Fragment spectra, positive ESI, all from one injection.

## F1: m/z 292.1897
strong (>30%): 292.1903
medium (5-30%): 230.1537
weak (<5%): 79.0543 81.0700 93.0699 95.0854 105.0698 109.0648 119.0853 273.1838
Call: Best ion formula, uncertain: C17H26NO3+. Estimated probability 0.80. RT = 3.2 min.
Assigned peaks: 79.0543 C6H7+; 81.0700 C6H9+; 93.0699 C7H9+ (loss of C10H17NO3); 95.0854 C7H11+ (loss of C10H15NO3); 105.0698 C8H9+ (loss of C9H17NO3); 109.0648 C7H9O+ (loss of C10H17NO2); 119.0853 C9H11+ (loss of C8H15NO3); 230.1537 C15H20NO+ (loss of C2H6O2); 292.1903 C17H26NO3+ (precursor)

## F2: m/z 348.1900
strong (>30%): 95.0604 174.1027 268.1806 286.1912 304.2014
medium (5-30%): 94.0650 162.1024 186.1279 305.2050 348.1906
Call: Neutral losses: CO2 to 304.2014. Fragments with one fitting formula: 162.1024 C9H12N3+, 95.0604 C5H7N2+, 94.0650 C6H8N+. Tentative formulas, best first: C18H26N3O4+ 0.22. RT = 3.3 min

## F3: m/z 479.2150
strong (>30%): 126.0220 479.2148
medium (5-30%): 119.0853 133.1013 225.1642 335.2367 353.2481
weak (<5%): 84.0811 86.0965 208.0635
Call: Fragments with one fitting formula: 133.1013 C10H13+, 119.0853 C9H11+, 86.0965 C5H12N+, 84.0811 C5H10N+. RT = 3.4 min

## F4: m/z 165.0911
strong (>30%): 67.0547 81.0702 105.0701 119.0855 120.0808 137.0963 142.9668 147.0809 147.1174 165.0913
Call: Neutral losses: H2O to 147.0809, CO to 137.0963, CH2O2 to 119.0855, C2H4O2 to 105.0701. Fragments with one fitting formula: 137.0963 C9H13O+, 120.0808 C8H10N+, 119.0855 C9H11+, 105.0701 C8H9+, 81.0702 C6H9+, 67.0547 C5H7+. Possible markers: 120.0808 (phenylalanine immonium). RT = 3.5 min

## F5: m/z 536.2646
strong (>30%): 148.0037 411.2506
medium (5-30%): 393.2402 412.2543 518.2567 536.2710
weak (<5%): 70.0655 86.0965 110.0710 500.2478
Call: Likely CC(CCC(=O)NCCS(=O)(=O)O)C1CCC2C3C(O)CC4CC(=O)CCC4(C)C3CC(O)C12C or a close isomer (C26H43NO7S, [M+Na]+). Class: Steroids and steroid derivatives. Estimated probability 0.79. RT = 3.5 min.
Possible structures for C26H43NO7S [M+Na]+ (probability): CC(CCC(=O)NCCS(=O)(=O)O)C1CCC2C3C(O)CC4CC(=O)CCC4(C)C3CC(O)C12C (0.29); none of these (0.71)
Assigned peaks: 86.0965 C5H12N+; 411.2506 C24H36NaO4+ (loss of C2H7NO3S); 518.2567 C26H41NNaO6S+ (loss of H2O); 536.2710 C26H43NNaO7S+ (precursor)

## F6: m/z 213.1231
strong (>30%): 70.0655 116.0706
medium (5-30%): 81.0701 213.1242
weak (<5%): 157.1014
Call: Tentatively Pro-Pro, O=C(O)C1CCCN1C(=O)C1CCCN1 or a related isomer (C10H16N2O3, [M+H]+). Class: Carboxylic acids and derivatives. Estimated probability 0.50. RT = 3.6 min.
Possible structures for C10H16N2O3 [M+H]+ (probability): Pro-Pro, O=C(O)C1CCCN1C(=O)C1CCCN1 (0.43); none of these (0.57)
Assigned peaks: 70.0655 C4H8N+ (loss of C6H9NO3); 81.0701 C6H9+ (loss of C4H8N2O3); 116.0706 C5H10NO2+ (loss of C5H7NO); 213.1242 C10H17N2O3+ (precursor)

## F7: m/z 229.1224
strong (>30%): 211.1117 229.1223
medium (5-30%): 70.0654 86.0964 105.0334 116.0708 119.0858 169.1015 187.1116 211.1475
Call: Neutral losses: H2O to 211.1117, C2H2O to 187.1116, C2H4O2 to 169.1015. Fragments with one fitting formula: 169.1015 C13H13+, 119.0858 C9H11+, 86.0964 C5H12N+, 70.0654 C4H8N+. Possible markers: 70.0654 (proline immonium). RT = 3.6 min

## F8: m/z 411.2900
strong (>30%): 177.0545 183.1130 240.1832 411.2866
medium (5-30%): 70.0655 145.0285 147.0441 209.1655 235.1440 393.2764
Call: Fragments with one fitting formula: 70.0655 C4H8N+. Possible markers: 70.0655 (proline immonium). RT = 3.7 min

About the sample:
Sample origin: Mus musculus
Mass spectrometer: Q Exactive
Treatment: MV
Latitude and longitude as deposited: 42.06 N, 87.67 W
Strain: C57BL/6N
Method: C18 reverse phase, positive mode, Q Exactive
Material: stool
Sleep: ad libitum
Time: necropsy
Extract: methanol-water (1:1)
Study: ONR Primary - Stool
